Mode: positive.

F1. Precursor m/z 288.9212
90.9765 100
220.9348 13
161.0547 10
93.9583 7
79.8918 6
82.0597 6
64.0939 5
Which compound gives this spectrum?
Reads as inorganic or metal-containing ion. Observed at 370 s.

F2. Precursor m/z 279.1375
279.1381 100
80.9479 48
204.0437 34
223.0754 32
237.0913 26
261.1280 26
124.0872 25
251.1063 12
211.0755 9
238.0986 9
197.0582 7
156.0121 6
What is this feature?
C19H19O2+; most likely C19H18O2 as [M+H]+. No structure assigned. Observed at 242 s.

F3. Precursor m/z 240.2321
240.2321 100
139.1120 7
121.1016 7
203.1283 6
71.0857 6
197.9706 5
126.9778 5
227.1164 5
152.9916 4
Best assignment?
Ion formula probably C15H30NO+. Observed at 292 s.

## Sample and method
Organism: Homo sapiens
Acquired on: Q Exactive
Run details: time: visit 1; material: stool; treatment: sleep restriction/sleep loss; extract: ethanol-water (9:1); method: C18 reverse phase, positive mode, Q Exactive
Project: ONR Primary - Stool
